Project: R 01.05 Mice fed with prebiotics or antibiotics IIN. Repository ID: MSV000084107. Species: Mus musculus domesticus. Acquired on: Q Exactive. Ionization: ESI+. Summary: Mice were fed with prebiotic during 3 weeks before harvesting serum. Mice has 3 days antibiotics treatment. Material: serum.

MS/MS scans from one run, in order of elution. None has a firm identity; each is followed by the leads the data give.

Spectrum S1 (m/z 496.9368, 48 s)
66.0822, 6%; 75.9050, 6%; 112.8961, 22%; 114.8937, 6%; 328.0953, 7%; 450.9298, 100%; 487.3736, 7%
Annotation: Reads as inorganic or metal-containing ion. (p = 0.65)

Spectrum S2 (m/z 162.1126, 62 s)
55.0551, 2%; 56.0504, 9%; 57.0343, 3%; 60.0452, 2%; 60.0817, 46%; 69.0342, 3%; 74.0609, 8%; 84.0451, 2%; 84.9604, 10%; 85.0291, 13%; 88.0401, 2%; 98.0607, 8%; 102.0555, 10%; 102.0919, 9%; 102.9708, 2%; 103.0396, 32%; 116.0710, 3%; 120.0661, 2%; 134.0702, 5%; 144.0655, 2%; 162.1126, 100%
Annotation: Composition C7H16NO3+; not identified further. This scan alone may not settle the call. (p = 0.98)

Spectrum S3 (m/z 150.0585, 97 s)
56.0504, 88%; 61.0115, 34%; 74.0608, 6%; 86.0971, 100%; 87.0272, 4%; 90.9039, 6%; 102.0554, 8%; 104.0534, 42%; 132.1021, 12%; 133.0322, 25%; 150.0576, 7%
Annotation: Likely Methionine, CSCCC(N)C(=O)O (C5H11NO2S, [M+H]+). Likely class: Carboxylic acids and derivatives. (p = 0.88).
Structure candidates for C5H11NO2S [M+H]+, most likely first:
  Methionine, CSCCC(N)C(=O)O (0.88)
  something else (0.12)

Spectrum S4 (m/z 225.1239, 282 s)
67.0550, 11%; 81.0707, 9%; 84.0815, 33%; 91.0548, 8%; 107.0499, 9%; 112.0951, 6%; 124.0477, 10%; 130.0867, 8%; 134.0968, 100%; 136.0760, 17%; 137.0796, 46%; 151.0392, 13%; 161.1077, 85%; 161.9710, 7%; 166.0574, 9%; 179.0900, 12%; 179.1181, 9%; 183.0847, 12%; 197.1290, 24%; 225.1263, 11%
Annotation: Ion C11H17N2O3+, likely [M+H]+ of C11H16N2O3; structure open. Likely class: Carboxylic acids and derivatives. (p = 0.85).
Structure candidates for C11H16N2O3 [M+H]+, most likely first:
  2-amino-6-(2-formylpyrrol-1-yl)hexanoic acid, NC(CCCCn1cccc1C=O)C(=O)O (0.52)
  something else (0.48)

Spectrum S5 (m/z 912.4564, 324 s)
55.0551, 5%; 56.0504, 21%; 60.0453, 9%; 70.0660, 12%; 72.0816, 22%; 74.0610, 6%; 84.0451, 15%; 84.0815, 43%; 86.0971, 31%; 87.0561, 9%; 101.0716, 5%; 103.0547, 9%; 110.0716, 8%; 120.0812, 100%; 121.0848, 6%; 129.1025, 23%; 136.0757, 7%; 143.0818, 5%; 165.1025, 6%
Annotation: By mass alone: 120.0812 C8H10N+, 86.0971 C5H12N+, 84.0815 C5H10N+, 72.0816 C4H10N+, 56.0504 C3H6N+. Often a marker: 120.0812 (phenylalanine immonium), 86.0971 (leucine or isoleucine immonium), 84.0815 (lysine or pipecolate immonium); isomers are possible.

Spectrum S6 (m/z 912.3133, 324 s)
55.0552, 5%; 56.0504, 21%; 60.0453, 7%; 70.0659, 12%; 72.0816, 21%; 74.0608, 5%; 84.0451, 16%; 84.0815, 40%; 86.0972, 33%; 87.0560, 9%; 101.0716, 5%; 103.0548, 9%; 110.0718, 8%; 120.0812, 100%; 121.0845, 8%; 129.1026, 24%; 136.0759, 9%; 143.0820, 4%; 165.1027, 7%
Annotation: By mass alone: 120.0812 C8H10N+, 86.0972 C5H12N+, 84.0815 C5H10N+, 72.0816 C4H10N+, 56.0504 C3H6N+. Often a marker: 120.0812 (phenylalanine immonium), 86.0972 (leucine or isoleucine immonium), 84.0815 (lysine or pipecolate immonium); isomers are possible.

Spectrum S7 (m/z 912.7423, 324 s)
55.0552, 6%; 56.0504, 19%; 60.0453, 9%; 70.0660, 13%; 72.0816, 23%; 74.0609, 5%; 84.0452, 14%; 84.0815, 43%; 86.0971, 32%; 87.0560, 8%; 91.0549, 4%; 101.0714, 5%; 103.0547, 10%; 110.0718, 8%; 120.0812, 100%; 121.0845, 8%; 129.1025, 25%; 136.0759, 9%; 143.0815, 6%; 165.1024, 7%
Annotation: By mass alone: 120.0812 C8H10N+, 86.0971 C5H12N+, 84.0815 C5H10N+, 72.0816 C4H10N+, 56.0504 C3H6N+. Often a marker: 120.0812 (phenylalanine immonium), 86.0971 (leucine or isoleucine immonium), 84.0815 (lysine or pipecolate immonium); isomers are possible.

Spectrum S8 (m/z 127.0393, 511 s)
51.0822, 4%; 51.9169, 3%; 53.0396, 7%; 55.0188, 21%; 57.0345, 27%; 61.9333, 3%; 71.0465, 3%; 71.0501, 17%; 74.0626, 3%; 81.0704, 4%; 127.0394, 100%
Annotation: Ion formula probably C6H7O3+. (p = 0.58)

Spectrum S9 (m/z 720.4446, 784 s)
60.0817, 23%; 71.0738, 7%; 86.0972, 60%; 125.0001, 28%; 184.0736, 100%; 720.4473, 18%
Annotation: Probably PC 28:3;O3, C36H66NO11P, as [M+H]+. (p = 0.73)

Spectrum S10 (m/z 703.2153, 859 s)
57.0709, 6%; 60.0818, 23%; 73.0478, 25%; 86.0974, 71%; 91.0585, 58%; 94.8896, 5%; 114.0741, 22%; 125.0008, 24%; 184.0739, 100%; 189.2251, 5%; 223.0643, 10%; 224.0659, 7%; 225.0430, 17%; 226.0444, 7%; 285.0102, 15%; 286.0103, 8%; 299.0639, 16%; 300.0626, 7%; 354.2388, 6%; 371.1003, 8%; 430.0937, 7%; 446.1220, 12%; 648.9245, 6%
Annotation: By mass alone: 86.0974 C5H12N+, 60.0818 C3H10N+, 57.0709 C4H9+.

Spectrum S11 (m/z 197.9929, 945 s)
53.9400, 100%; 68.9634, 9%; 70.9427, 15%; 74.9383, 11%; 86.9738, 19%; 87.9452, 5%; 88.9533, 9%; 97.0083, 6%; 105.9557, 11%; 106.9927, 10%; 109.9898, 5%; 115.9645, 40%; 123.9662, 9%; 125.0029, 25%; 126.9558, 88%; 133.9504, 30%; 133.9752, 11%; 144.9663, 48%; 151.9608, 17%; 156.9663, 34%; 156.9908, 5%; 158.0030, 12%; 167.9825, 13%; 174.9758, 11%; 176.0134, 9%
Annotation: Reads as inorganic or metal-containing ion. (p = 0.80)

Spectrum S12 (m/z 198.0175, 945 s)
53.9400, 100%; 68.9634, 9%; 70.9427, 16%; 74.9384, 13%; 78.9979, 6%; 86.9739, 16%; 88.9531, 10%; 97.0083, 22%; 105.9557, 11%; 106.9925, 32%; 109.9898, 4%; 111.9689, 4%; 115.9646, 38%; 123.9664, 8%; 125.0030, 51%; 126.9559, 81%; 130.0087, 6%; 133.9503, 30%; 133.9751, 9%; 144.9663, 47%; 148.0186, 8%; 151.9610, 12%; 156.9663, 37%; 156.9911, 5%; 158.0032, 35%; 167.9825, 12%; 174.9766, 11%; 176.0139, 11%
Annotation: Reads as inorganic or metal-containing ion. (p = 0.65)

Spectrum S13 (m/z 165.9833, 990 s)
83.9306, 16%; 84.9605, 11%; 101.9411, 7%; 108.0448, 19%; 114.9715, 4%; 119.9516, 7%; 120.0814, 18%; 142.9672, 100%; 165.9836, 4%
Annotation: Reads as inorganic or metal-containing ion. (p = 0.80)

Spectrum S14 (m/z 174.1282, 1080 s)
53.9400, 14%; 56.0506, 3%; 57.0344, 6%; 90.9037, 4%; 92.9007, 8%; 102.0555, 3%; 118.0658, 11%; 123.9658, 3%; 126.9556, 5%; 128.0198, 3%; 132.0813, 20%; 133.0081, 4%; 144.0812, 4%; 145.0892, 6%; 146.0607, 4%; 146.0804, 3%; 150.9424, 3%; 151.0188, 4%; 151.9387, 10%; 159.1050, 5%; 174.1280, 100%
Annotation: Composition C12H16N+; not identified further.
